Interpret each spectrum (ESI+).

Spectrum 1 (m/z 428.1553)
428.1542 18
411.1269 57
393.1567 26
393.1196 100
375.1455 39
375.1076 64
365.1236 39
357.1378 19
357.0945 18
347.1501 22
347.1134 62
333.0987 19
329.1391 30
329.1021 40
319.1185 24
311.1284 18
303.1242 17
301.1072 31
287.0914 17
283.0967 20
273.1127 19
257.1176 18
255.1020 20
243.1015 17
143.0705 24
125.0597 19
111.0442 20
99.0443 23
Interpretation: Precursor loses H2O + NH3 to 393.1196. Likely formula C19H22O10 ([M+NH4]+, ion C19H26NO10+). RT = 189 s

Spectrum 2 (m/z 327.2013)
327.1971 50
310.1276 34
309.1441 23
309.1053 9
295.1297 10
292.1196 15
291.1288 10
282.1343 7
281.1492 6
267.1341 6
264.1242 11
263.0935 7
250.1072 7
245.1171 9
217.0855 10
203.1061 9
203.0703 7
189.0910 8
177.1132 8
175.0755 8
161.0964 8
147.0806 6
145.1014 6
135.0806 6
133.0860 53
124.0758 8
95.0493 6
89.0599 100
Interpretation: [M+H]+ of C14H30O8; best candidate, uncertain: heptaethylene glycol, OCCOCCOCCOCCOCCOCCOCCO. This scan alone may not settle the call. RT = 192 s.
Ranked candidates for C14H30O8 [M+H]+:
heptaethylene glycol, OCCOCCOCCOCCOCCOCCOCCO, p=0.58
CCOC(O)COCCOCCOCCOCCOCCO, p=0.03
1,4-bis[2-(2-methoxyethoxy)ethoxy]butane-2,3-diol, COCCOCCOCC(O)C(O)COCCOCCOC, p=0.03
other, p=0.36

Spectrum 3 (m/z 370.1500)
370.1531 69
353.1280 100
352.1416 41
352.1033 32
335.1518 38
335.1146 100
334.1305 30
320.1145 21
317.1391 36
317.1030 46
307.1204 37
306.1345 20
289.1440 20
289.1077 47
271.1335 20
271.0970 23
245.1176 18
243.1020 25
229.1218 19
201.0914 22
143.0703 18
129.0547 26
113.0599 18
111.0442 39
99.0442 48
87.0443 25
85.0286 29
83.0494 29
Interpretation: Precursor loses CH2O2 + H2O to 306.1345. Fragments with one fitting formula: 111.0442 C6H7O2+, 99.0442 C5H7O2+, 83.0494 C5H7O+. Formula: undetermined. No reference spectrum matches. RT = 189 s

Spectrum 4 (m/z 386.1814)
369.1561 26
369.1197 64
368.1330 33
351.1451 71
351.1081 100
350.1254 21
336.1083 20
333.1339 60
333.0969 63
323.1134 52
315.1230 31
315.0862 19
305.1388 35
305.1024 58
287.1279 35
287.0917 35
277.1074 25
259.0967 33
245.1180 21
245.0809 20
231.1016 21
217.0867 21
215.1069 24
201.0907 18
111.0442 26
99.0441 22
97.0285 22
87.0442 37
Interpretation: Precursor loses NH3 to 369.1561, H2O + NH3 to 351.1451. Likely formula C18H24O8 ([M+NH4]+, ion C18H28NO8+). RT = 191 s

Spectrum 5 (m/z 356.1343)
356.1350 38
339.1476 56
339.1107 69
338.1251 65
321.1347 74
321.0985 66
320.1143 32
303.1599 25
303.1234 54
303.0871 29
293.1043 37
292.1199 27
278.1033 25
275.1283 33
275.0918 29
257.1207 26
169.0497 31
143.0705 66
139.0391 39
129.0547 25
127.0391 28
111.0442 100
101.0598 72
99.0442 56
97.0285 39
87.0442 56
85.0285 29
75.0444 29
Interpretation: Precursor loses H2O to 338.1251, H2O + NH3 to 321.0985, 2 H2O to 320.1143. Tentative composition C16H22NO8+. RT = 190 s

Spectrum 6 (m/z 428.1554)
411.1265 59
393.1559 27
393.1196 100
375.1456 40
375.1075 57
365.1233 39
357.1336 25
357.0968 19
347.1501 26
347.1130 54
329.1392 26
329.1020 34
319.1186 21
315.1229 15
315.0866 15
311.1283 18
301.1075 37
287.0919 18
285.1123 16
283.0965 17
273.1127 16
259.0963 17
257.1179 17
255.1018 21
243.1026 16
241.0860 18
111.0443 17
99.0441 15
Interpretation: Precursor loses H2O + NH3 to 393.1196. Likely formula C19H22O10 ([M+NH4]+, ion C19H26NO10+). RT = 196 s

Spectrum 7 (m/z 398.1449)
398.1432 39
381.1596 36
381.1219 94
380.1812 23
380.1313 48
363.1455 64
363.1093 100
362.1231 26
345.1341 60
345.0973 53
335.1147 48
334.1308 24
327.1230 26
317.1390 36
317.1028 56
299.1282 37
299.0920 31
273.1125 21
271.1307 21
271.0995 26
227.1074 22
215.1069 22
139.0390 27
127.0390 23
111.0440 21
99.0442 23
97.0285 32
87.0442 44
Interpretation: Precursor loses 2 H2O to 362.1231. Composition C18H24NO9+; not identified further. RT = 190 s

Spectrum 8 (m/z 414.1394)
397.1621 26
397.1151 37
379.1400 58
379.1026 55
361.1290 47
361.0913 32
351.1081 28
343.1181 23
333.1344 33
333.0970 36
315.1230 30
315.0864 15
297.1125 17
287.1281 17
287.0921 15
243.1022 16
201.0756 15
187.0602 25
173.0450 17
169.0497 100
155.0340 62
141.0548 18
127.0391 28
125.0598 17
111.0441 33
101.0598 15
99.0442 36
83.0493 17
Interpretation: Precursor loses H2O + NH3 to 379.1026. Likely formula C18H20O10 ([M+NH4]+, ion C18H24NO10+). RT = 189 s

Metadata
Source given for the study: environmental samples
MS platform: Q Exactive
Study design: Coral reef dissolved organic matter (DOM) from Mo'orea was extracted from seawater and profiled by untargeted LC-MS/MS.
Method: Q Exactive LC-MS/MS, PPL extract
Setting: coral reef, Mo'orea
Material: seawater DOM (PPL extract)
Data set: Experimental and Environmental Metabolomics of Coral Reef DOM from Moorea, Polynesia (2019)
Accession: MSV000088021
